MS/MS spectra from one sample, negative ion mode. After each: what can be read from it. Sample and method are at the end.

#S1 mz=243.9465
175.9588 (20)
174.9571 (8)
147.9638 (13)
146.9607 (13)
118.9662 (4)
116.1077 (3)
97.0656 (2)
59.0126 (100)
Reads as inorganic or metal-containing ion. This scan alone may not settle the call. (p = 0.78) The spectrum may be mixed. Retention time: 496 s. Energy setting: 40.

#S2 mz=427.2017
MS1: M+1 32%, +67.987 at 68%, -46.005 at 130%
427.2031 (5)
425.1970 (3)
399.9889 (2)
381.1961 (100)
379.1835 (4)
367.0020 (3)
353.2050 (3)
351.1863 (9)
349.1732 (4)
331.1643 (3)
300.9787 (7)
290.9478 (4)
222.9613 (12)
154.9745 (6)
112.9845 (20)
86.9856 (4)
Candidate ion formulas, none certain: C27H27N2O3-, score 0.34. Retention time: 497 s. Energy setting: 40.

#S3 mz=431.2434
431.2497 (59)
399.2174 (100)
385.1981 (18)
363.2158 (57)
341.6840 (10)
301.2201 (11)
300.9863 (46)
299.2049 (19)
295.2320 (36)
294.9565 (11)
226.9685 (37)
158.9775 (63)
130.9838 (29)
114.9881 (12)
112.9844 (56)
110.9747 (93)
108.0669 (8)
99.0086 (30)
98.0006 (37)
Unassigned. The spectrum may be mixed. Retention time: 499 s. Energy setting: 40.

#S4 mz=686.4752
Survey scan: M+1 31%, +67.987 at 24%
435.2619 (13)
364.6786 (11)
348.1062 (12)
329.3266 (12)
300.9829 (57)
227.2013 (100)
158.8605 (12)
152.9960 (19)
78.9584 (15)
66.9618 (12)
Ion formula probably C37H69NO8P-. This scan alone may not settle the call. Retention time: 501 s. Energy setting: 40.

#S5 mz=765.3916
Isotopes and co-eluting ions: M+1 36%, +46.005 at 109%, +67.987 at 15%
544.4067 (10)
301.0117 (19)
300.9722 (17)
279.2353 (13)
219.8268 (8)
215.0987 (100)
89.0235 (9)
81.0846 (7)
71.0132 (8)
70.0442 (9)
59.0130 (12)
Not annotated. Retention time: 503 s. Energy setting: 40.

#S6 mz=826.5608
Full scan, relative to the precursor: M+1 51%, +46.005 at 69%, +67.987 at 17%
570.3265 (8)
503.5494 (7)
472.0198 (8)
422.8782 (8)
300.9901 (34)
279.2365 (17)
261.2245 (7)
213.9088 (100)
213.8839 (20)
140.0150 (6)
Ion formula probably C45H81NO10P-. This scan alone may not settle the call. Some main peaks are unassigned, so the spectrum may be mixed. Retention time: 506 s. Energy setting: 40.

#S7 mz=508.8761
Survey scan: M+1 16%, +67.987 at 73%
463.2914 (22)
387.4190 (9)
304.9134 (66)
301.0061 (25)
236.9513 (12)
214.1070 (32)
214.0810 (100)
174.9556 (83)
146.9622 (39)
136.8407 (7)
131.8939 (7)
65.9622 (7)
Reads as inorganic or metal-containing ion. This scan alone may not settle the call. (p = 0.78). Retention time: 507 s. Energy setting: 40.

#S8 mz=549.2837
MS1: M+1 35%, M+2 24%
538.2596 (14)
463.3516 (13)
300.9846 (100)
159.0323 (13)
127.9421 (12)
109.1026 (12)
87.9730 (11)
Ion formula probably C26H46O10P-. This ion alone may not settle the call. Some main peaks are unassigned, so the spectrum may be mixed. Retention time: 511 s. Energy setting: 40.

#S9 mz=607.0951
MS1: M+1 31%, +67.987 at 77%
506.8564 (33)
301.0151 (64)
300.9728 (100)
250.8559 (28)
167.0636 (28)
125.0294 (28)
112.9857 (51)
Reads as inorganic or metal-containing ion. (p = 0.65). Retention time: 511 s. Energy setting: 40.

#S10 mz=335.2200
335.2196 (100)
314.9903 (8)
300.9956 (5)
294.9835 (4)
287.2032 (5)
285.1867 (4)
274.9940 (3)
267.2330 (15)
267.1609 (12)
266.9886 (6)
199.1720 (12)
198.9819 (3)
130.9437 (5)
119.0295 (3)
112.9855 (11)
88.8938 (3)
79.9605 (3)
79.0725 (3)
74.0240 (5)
Ion formula probably C18H32NaO4-. This ion alone may not settle the call. The spectrum may be mixed. Retention time: 512 s. Energy setting: 40.

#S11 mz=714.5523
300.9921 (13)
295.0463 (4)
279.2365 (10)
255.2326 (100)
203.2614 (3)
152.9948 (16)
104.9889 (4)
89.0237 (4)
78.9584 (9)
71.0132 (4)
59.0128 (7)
Ion formula probably C40H76NO9-. This scan alone may not settle the call. The spectrum may be mixed. Retention time: 513 s. Energy setting: 40.

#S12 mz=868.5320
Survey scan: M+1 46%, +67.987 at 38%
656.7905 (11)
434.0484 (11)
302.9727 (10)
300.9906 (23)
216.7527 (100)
Ion formula probably C46H79NO12P-. This scan alone may not settle the call. Some main peaks are unassigned, so the spectrum may be mixed. Retention time: 514 s. Energy setting: 40.

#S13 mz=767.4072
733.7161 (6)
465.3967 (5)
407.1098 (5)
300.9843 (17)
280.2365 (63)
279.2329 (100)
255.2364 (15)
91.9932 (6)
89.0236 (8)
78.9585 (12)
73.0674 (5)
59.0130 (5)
No annotation. The spectrum may be mixed. Retention time: 523 s. Energy setting: 40.

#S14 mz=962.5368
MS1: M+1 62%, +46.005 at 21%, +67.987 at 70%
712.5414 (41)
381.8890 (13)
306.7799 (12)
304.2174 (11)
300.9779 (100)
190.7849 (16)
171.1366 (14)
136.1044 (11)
Ion formula probably C47H80NO19-. This scan alone may not settle the call. Retention time: 524 s. Energy setting: 40.

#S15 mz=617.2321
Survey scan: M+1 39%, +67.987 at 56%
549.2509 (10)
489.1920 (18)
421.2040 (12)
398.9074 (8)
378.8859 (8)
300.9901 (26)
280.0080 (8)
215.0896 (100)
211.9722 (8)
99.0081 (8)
Candidate ion formulas, none certain: C35H38FN2O3S2-, score 0.27. Retention time: 528 s. Energy setting: 40.

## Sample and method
Species: Triticum aestivum
Mass spectrometer: Thermo Q Exactive HF-X Orbitrap
Method: negative polarity, C18
Extract: 80% methanol
Strain: Zhoumai 22
Material: grain
This injection: chromatography: Reversed phase; Thermo Hypersil GOLD C18 (100 x 2.1mm, 1.9um); cultivar: ZM22
Dataset: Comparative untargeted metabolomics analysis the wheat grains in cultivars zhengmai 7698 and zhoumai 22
